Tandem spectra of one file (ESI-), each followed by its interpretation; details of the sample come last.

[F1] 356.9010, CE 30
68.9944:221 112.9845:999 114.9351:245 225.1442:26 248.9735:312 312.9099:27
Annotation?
Reads as inorganic or metal-containing ion. (p = 0.80) The spectrum may be mixed. RT = 28.3 min

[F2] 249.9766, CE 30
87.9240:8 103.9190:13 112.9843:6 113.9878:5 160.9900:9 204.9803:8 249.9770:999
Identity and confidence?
Reads as inorganic or metal-containing ion. (p = 0.80). RT = 28.4 min

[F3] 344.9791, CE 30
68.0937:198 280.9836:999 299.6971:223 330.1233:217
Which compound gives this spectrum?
Reads as inorganic or metal-containing ion. (p = 0.65). RT = 28.4 min

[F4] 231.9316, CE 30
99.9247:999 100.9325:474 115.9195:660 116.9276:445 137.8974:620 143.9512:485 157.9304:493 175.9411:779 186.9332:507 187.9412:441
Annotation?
Reads as inorganic or metal-containing ion. (p = 0.80). RT = 28.4 min

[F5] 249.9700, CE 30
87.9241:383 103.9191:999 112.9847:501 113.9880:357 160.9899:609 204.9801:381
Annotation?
Reads as inorganic or metal-containing ion. (p = 0.80) The spectrum may be mixed. RT = 28.2 min

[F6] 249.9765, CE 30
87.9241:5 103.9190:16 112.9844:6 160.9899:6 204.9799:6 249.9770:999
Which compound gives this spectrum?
Reads as inorganic or metal-containing ion. (p = 0.80). RT = 28.4 min

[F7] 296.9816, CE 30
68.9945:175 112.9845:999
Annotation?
Tentative composition C5H4F6NaO6-. This ion alone may not settle the call. (p = 0.72). RT = 28.2 min

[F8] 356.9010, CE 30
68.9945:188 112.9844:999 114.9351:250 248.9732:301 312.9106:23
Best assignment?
Reads as inorganic or metal-containing ion. (p = 0.80) The spectrum may be mixed. RT = 28.4 min

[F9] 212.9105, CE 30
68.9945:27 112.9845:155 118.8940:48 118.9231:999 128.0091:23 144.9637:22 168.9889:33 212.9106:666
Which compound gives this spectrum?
Reads as inorganic or metal-containing ion. (p = 0.80). RT = 28.4 min

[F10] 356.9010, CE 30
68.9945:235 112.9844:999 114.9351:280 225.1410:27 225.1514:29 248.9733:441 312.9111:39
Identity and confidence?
Reads as inorganic or metal-containing ion. (p = 0.80) The spectrum may be mixed. RT = 28.3 min

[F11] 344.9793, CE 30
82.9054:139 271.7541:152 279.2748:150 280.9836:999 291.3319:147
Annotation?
Reads as inorganic or metal-containing ion. (p = 0.65). RT = 28.2 min

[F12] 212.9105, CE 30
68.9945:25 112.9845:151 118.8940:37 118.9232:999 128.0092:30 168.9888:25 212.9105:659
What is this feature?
Reads as inorganic or metal-containing ion. (p = 0.80). RT = 28.2 min

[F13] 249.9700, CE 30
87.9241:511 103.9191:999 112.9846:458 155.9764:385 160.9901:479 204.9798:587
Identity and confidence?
Reads as inorganic or metal-containing ion. (p = 0.80) The spectrum may be mixed. RT = 28.5 min

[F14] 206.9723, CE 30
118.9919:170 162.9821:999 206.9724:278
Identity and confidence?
Reads as inorganic or metal-containing ion. (p = 0.80). RT = 28.2 min

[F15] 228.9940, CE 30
68.9945:238 112.9845:999[C2F3O2-] 182.9881:99[C3HF6O2- (CH2O2 lost)]
What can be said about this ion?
Tentative composition C4H3F6O4-. This scan alone may not settle the call. (p = 0.81) The spectrum may be mixed. RT = 28.4 min

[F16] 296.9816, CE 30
68.9945:195 112.9845:999[C2F3O2-]
Best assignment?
Tentative composition C5H4F6NaO6-. This ion alone may not settle the call. (p = 0.71). RT = 28.3 min

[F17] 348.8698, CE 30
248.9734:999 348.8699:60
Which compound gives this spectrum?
Reads as inorganic or metal-containing ion. (p = 0.65). RT = 28.3 min

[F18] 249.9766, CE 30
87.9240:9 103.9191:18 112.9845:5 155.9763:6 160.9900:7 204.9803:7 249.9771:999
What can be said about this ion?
Reads as inorganic or metal-containing ion. (p = 0.80). RT = 28.3 min

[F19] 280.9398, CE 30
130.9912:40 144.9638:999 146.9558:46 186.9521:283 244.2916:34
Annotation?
Reads as inorganic or metal-containing ion. (p = 0.80). RT = 28.3 min

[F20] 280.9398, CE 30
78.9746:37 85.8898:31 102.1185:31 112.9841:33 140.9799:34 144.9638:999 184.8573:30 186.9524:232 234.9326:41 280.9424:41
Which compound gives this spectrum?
Reads as inorganic or metal-containing ion. (p = 0.80). RT = 28.2 min

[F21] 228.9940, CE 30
68.9945:241 112.9844:999[C2F3O2-] 182.9880:98[C3HF6O2- (CH2O2 lost)]
What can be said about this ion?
Tentative composition C4H3F6O4-. This scan alone may not settle the call. (p = 0.81) The spectrum may be mixed. RT = 28.3 min

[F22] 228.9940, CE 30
68.9945:236 112.9845:999[C2F3O2-] 182.9880:97[C3HF6O2- (CH2O2 lost)]
Which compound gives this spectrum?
Tentative composition C4H3F6O4-. This scan alone may not settle the call. (p = 0.81) The spectrum may be mixed. RT = 28.3 min

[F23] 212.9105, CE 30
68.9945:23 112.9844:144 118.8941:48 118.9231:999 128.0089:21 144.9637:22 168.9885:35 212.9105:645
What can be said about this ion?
Reads as inorganic or metal-containing ion. (p = 0.80). RT = 28.3 min

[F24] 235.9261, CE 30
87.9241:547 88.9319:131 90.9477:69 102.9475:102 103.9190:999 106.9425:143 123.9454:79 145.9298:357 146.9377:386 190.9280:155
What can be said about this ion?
Reads as inorganic or metal-containing ion. (p = 0.80). RT = 28.4 min

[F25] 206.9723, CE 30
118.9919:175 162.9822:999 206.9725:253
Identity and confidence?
Reads as inorganic or metal-containing ion. This scan alone may not settle the call. (p = 0.78). RT = 28.4 min

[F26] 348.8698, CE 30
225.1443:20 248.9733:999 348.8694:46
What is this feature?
Reads as inorganic or metal-containing ion. (p = 0.65). RT = 28.4 min

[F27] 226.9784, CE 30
68.9945:248 112.9845:999[C2F3O2-] 130.9826:26 158.9781:45
What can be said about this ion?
Tentative composition C4HF6O4-. This scan alone may not settle the call. (p = 0.69). RT = 28.4 min

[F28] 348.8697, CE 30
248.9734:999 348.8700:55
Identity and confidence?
Reads as inorganic or metal-containing ion. (p = 0.65). RT = 28.4 min

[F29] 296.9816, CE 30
68.9944:188 112.9844:999[C2F3O2-]
Identity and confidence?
Tentative composition C5H4F6NaO6-. This ion alone may not settle the call. (p = 0.77). RT = 28.4 min

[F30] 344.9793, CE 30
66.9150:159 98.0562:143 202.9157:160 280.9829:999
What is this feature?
Reads as inorganic or metal-containing ion. (p = 0.65). RT = 28.3 min

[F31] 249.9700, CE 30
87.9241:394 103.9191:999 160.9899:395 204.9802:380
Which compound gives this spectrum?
Reads as inorganic or metal-containing ion. (p = 0.80) The spectrum may be mixed. RT = 28.3 min

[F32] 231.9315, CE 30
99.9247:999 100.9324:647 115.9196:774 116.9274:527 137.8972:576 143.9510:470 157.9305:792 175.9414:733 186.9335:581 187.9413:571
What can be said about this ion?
Reads as inorganic or metal-containing ion. (p = 0.80). RT = 28.2 min

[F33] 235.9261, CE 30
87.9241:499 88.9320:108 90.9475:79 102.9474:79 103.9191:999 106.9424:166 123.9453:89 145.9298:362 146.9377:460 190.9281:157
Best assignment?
Reads as inorganic or metal-containing ion. (p = 0.80). RT = 28.2 min

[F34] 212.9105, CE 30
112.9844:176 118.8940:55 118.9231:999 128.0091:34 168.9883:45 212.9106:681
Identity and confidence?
Reads as inorganic or metal-containing ion. (p = 0.80). RT = 28.5 min

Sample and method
Mass spectrometer: Thermo Q Exactive HF-X Orbitrap
Study design: Lipidomics of plasma lipoprotein fractions separated by size exclusion chromatography from transgenic mice carrying human PNPLA3 I148M or wild-type PNPLA3. The aim is to compare triglyceride abundance across VLDL fractions to assess VLDL secretion differences.
Method: reversed phase C30, polarity switching
Run type: pooled QC
Run details: sample source: Plasma VLDL Fraction; chromatography: Reversed phase; Thermo Accucore C30 (150 x 2.1 mm, 2.6 µm); material: Blood (plasma)
Study: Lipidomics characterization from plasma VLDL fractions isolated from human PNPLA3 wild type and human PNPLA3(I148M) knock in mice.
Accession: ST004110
